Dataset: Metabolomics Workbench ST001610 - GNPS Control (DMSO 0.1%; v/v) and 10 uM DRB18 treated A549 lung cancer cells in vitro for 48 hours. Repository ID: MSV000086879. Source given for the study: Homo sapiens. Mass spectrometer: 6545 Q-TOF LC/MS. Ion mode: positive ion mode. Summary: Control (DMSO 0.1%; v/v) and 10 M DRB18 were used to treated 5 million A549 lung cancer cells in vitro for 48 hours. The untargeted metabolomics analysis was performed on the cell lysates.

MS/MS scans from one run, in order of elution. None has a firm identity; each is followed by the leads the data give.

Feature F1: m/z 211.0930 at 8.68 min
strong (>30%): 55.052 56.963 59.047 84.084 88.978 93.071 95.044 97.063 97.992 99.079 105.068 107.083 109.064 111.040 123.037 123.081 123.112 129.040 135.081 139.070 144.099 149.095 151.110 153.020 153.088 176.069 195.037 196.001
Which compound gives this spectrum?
Ion C9H16NaO4+, likely [M+Na]+ of C9H16O4; structure open. Some main peaks are unassigned, so the spectrum may be mixed.

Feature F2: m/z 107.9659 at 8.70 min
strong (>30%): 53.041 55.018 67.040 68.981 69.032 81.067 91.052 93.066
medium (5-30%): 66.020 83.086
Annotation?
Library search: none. Formula: undetermined.

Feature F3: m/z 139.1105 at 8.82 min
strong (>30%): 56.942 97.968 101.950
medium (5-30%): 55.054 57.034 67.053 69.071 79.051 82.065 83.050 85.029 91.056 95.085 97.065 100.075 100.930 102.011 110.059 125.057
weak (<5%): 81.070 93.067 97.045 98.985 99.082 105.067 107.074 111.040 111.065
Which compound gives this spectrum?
Ion formula probably C9H15O+. Some main peaks are unassigned, so the spectrum may be mixed.

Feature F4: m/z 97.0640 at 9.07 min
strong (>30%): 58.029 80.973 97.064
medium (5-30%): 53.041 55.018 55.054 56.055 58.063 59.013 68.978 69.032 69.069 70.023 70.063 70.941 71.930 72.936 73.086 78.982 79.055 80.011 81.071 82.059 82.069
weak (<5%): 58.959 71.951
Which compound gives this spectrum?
Ion formula probably C6H9O+.

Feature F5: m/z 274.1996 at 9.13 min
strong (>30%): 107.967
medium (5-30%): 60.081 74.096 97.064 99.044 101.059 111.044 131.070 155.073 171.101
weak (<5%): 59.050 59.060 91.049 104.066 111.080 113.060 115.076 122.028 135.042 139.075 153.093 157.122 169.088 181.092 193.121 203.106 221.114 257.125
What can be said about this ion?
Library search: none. Formula: undetermined. Low-mass fragments fit 74.096 C4H12N+, 60.081 C3H10N+.

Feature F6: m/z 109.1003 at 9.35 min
strong (>30%): 67.054 [C5H7+ (loss of C3H6)] 81.070 [C6H9+ (loss of C2H4)] 109.100 [C8H13+ (precursor)]
medium (5-30%): 53.038 [C4H5+ (loss of C4H8)] 55.016 55.053 [C4H7+ (loss of C4H6)] 68.056 69.033 69.982 70.978 71.049 76.998 79.054 [C6H7+ (loss of C2H6)] 83.081 84.077 93.070 [C7H9+ (loss of CH4)]
weak (<5%): 65.040 66.020 66.048 68.981 77.035 80.047 81.036 82.070 83.049 91.055
What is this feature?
Ion formula probably C8H13+. The call may need more than this one scan.

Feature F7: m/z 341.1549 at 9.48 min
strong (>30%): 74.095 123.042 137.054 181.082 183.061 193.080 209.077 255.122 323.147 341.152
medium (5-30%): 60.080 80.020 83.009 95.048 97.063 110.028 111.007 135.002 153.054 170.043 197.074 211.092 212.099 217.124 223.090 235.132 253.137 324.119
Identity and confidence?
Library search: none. Formula: undetermined. Neutral losses: H2O to 323.147. Low-mass fragments fit 111.007 C5H3O3+, 60.080 C3H10N+.

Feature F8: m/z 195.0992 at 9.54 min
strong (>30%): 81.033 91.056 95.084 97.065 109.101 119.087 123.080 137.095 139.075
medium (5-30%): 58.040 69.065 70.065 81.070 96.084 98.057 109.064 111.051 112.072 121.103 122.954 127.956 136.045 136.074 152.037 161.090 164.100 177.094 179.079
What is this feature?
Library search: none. Formula: undetermined. Neutral losses: C3H2O3 to 109.101. Low-mass fragments fit 109.101 C8H13+, 97.065 C6H9O+, 81.070 C6H9+, 70.065 C4H8N+. Possible markers: 70.065 (proline immonium).

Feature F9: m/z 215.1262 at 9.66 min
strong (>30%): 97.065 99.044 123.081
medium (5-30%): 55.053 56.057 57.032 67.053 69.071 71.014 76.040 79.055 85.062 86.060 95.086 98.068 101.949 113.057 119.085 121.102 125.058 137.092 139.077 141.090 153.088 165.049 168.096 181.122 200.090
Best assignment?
Composition C11H19O4+; not identified further.

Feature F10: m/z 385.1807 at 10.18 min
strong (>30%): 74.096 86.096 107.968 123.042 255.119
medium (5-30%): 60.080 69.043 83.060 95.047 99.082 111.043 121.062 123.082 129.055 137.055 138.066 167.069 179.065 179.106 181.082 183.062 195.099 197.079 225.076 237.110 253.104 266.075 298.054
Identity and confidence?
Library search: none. Formula: undetermined. Low-mass fragments fit 129.055 C6H9O3+, 86.096 C5H12N+, 83.060 C4H7N2+, 74.096 C4H12N+, 60.080 C3H10N+. Possible markers: 86.096 (leucine or isoleucine immonium).

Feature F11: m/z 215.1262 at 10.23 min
strong (>30%): 57.033 [C3H5O+] 97.065 [C6H9O+] 123.080 [C8H11O+ (loss of C3H8O3)]
medium (5-30%): 55.055 [C4H7+] 55.935 59.047 69.068 79.052 99.042 117.057 121.099
weak (<5%): 73.061 86.005 95.082 96.088 101.057 109.100 113.056 115.076 124.085 125.085 138.097 159.107 186.105
Identity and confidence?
Ion formula probably C11H19O4+. The call may need more than this one scan.

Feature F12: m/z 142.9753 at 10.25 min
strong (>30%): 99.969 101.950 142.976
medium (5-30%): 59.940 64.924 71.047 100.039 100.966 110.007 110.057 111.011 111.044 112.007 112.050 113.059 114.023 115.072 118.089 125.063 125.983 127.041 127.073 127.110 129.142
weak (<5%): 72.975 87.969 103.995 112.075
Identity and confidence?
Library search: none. Formula: undetermined. Neutral losses: C2H2O to 100.966, HNCO to 99.969.

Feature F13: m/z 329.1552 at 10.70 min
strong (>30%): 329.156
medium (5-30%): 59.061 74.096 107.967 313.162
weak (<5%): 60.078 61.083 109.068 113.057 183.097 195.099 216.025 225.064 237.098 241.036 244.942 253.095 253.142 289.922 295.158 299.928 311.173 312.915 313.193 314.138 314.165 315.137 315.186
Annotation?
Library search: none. Formula: undetermined. Neutral losses: C6H10O4 to 183.097. Low-mass fragments fit 74.096 C4H12N+, 59.061 C2H7N2+.

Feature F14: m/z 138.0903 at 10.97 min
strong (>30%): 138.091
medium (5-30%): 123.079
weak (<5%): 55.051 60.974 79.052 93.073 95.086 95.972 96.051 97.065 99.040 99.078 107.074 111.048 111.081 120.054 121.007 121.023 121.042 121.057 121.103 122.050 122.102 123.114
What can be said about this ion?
Composition C8H12NO+; not identified further.

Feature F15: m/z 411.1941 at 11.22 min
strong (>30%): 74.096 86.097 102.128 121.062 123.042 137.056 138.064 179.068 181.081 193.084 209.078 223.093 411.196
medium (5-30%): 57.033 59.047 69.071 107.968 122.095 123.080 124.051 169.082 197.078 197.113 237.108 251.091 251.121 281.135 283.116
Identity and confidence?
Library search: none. Formula: undetermined. Low-mass fragments fit 122.095 C8H12N+, 102.128 C6H16N+, 86.097 C5H12N+, 74.096 C4H12N+, 57.033 C3H5O+. Possible markers: 86.097 (leucine or isoleucine immonium).

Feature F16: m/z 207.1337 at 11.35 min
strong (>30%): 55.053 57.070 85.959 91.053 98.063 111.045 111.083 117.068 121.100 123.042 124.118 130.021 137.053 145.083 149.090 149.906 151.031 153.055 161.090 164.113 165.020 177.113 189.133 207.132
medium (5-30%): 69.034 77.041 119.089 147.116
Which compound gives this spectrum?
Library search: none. Formula: undetermined. Low-mass fragments fit 57.070 C4H9+.

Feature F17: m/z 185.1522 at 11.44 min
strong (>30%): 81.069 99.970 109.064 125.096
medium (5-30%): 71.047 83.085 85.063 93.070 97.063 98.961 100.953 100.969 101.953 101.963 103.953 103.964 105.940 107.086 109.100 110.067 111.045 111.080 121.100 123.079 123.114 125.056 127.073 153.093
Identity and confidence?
Ion C11H21O2+, likely [M+H]+ of C11H20O2; structure open. Some main peaks are unassigned, so the spectrum may be mixed.

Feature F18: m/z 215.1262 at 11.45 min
strong (>30%): 55.054 [C4H7+] 69.070 [C5H9+] 95.084 97.065 [C6H9O+] 114.127 123.081 [C8H11O+ (loss of C3H8O3)]
medium (5-30%): 55.018 [C3H3O+] 57.033 [C3H5O+] 58.994 59.050 [C3H7O+] 85.026 86.990 87.025 93.066 96.962 98.065 99.042 101.950 105.069 [C8H9+] 109.064 [C7H9O+] 117.031 121.101 [C9H13+ (loss of C2H6O4)] 124.083 129.071 137.096 [C9H13O+ (loss of C2H6O3)] 172.112 201.094 215.126 [C11H19O4+ (precursor)]
Identity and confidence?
Ion formula probably C11H19O4+.
Chance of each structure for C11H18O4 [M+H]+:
- dimethyl 2-(4-methylpent-3-enyl)propanedioate, COC(=O)C(CCC=C(C)C)C(=O)OC (0.08)
- dimethyl 2-(4-methylpent-4-enyl)propanedioate, C=C(C)CCCC(C(=O)OC)C(=O)OC (0.04)
- something else (0.88)

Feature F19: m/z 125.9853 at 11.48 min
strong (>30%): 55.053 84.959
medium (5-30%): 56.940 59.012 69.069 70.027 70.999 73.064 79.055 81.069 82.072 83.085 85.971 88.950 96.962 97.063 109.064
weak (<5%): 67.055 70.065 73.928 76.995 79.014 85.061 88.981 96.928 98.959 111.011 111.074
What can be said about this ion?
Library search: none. Formula: undetermined.
